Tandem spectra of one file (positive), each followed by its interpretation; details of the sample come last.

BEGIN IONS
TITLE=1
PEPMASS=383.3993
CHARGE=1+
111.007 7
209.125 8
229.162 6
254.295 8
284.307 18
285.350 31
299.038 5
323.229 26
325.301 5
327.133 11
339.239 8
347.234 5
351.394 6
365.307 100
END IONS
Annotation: Tentative composition C24H51N2O+. This scan alone may not settle the call. Retention time: 37.6 min.

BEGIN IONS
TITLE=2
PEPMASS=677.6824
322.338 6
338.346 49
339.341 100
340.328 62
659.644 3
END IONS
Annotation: Tentative composition C44H87N2O2+. What was isolated is the M+2 isotope of that ion. Retention time: 37.7 min.

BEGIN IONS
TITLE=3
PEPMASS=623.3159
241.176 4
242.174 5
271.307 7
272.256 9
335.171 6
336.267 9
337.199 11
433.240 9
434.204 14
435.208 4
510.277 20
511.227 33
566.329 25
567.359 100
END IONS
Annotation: Tentative composition C33H51O7P2+. What was isolated is the M+2 isotope of that ion. Retention time: 37.7 min.

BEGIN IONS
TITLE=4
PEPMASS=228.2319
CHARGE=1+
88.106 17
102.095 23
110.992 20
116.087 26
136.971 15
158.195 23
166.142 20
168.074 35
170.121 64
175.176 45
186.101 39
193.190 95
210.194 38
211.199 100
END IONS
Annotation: Tentative composition C14H30NO+. This scan alone may not settle the call. Much of the strong signal is not assigned to this ion. Retention time: 37.8 min.

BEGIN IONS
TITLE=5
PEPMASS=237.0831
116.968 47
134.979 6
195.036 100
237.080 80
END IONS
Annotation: Likely calcium adduct ion: CaC8H21O3S+. Retention time: 37.8 min.

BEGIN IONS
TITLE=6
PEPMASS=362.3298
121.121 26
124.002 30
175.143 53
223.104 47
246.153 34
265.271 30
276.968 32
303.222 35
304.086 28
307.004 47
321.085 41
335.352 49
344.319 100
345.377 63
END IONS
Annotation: Precursor loses H2O to 344.319. No formula scored well. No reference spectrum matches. Retention time: 37.8 min.

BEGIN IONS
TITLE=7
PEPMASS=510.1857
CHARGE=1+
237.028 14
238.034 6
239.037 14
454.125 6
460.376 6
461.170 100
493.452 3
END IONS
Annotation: Ranked ion formulas (unconfirmed): C26H28N3O8+ (score 0.14, explains 72%). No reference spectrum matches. Retention time: 38.0 min.

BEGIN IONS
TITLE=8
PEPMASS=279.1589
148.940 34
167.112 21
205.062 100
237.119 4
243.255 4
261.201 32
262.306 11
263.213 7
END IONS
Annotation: Ion formula C16H23O4+; adduct and structure open. This scan alone may not settle the call. Much of the strong signal is not assigned to this ion. Retention time: 38.2 min.

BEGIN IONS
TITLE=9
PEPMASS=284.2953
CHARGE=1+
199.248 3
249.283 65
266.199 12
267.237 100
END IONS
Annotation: Tentative composition C18H38NO+. This scan alone may not settle the call. Much of the strong signal is not assigned to this ion. Retention time: 38.2 min.

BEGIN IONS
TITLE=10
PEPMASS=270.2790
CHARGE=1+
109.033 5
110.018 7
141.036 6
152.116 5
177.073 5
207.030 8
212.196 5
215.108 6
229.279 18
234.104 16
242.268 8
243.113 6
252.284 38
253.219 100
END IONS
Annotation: Ion formula C17H36NO+; adduct and structure open. This scan alone may not settle the call. Much of the strong signal is not assigned to this ion. Retention time: 38.3 min.

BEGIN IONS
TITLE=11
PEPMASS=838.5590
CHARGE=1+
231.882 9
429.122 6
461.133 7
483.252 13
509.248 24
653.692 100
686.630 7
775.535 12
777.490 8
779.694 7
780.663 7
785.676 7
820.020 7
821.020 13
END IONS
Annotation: Tentative composition C46H81NO10P+. Much of the strong signal is not assigned to this ion. Retention time: 38.3 min.

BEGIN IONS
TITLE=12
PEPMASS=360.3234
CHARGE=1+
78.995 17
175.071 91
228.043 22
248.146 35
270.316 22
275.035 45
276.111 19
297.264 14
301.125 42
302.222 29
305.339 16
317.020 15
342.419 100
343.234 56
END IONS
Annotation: Tentative composition C22H43NNaO+. Another ion of the same compound would help confirm this. Much of the strong signal is not assigned to this ion. Retention time: 38.4 min.

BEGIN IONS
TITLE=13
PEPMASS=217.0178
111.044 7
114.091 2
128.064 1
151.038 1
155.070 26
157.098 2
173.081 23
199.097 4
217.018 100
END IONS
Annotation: Low-mass fragments fit 111.044 C6H7O2+. No formula scored well. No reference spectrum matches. Retention time: 38.4 min.

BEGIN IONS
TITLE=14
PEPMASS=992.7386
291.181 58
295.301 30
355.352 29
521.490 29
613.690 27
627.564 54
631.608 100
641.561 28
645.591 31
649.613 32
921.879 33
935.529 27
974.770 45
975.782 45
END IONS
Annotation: Tentative composition C57H102NO12+. This scan alone may not settle the call. Retention time: 38.5 min.

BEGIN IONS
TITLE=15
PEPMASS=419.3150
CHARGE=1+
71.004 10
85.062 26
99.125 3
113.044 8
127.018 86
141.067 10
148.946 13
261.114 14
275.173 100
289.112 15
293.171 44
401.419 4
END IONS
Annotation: Tentative composition C26H43O4+. This scan alone may not settle the call. Much of the strong signal is not assigned to this ion. Retention time: 38.5 min.

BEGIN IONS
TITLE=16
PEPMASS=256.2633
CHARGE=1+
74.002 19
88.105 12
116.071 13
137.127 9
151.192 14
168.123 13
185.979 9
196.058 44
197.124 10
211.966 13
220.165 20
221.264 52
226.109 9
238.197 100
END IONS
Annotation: Tentative composition C16H34NO+. Retention time: 38.5 min.

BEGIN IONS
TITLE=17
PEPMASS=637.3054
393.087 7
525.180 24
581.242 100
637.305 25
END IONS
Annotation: Precursor loses C4H8 to 581.242. Ranked ion formulas (unconfirmed): C29H49O15+ (score 0.80, explains 93%). The first would be C29H48O15 as [M+H]+. Assuming C29H49O15+: fragment formulas: 581.242 C25H41O15+, 525.180 C21H33O15+, 393.087 C11H21O15+. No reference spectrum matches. Retention time: 38.6 min.

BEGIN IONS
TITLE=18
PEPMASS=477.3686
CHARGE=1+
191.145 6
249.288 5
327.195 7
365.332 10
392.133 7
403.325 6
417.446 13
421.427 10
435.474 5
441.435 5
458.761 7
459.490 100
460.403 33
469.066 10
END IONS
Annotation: Tentative composition C28H49N2O4+. This scan alone may not settle the call. Much of the strong signal is not assigned to this ion. Retention time: 38.8 min.

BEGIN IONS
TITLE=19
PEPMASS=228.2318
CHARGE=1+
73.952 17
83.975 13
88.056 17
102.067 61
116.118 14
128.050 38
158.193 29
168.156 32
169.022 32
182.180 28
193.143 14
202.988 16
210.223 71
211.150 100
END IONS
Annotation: Precursor loses H2O to 210.223. No formula scored well. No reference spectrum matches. Retention time: 38.8 min.

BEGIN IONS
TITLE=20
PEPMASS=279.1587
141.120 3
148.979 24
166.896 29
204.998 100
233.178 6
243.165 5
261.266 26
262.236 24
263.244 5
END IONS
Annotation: Ion formula C16H23O4+; adduct and structure open. This scan alone may not settle the call. Much of the strong signal is not assigned to this ion. Retention time: 39.1 min.

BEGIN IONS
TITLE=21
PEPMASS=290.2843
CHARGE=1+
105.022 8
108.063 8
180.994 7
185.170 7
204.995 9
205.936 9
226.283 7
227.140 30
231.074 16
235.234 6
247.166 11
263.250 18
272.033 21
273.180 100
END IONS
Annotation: Tentative composition C20H36N+. This scan alone may not settle the call. Much of the strong signal is not assigned to this ion. Retention time: 39.2 min.

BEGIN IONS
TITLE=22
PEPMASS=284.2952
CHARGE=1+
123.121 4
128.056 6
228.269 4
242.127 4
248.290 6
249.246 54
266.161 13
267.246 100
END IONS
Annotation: Tentative composition C18H38NO+. This scan alone may not settle the call. Much of the strong signal is not assigned to this ion. Retention time: 39.2 min.

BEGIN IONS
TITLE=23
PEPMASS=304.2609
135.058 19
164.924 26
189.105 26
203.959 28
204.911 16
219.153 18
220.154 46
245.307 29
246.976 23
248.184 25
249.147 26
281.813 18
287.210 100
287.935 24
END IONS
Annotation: Tentative composition C18H35NNaO+. Another ion of the same compound would help confirm this. Much of the strong signal is not assigned to this ion. Retention time: 39.3 min.

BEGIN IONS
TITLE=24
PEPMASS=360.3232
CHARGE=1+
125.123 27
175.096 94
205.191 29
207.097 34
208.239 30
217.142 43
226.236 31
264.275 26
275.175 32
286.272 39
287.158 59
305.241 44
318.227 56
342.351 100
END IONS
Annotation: Ion formula C22H43NNaO+; adduct and structure open. Another ion of the same compound would help confirm this. Much of the strong signal is not assigned to this ion. Retention time: 39.4 min.

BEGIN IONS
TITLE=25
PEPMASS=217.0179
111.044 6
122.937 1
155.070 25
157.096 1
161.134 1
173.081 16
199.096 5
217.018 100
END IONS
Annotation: Low-mass fragments fit 111.044 C6H7O2+. No formula scored well. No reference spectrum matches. Retention time: 39.4 min.

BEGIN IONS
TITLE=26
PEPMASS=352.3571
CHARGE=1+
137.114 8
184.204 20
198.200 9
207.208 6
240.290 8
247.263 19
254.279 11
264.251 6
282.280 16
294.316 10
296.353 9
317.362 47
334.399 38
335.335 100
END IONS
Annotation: Tentative composition C23H46NO+. This scan alone may not settle the call. Retention time: 39.5 min.

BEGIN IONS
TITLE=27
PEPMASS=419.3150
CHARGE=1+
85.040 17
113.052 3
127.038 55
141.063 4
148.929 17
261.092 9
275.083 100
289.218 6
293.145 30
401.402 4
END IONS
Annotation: Tentative composition C26H43O4+. This scan alone may not settle the call. Much of the strong signal is not assigned to this ion. Retention time: 39.5 min.

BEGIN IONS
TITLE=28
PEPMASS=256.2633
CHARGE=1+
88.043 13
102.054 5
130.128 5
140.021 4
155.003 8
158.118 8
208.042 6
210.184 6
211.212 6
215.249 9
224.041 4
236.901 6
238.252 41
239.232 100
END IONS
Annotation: Tentative composition C16H34NO+. Much of the strong signal is not assigned to this ion. Retention time: 39.5 min.

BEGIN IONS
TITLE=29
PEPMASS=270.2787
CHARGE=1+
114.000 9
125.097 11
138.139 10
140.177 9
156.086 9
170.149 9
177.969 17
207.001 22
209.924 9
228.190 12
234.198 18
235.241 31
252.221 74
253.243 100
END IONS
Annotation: Tentative composition C17H36NO+. Much of the strong signal is not assigned to this ion. Retention time: 39.6 min.

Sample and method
Sample origin: Homo sapiens
Instrument: LTQ Orbitrap Velos
Time: 12 hours
Material: Calu-3 2B4 cells
Treatment: MERS-CoV delta35 mutant infection
Method: lipidomics, positive mode
Title: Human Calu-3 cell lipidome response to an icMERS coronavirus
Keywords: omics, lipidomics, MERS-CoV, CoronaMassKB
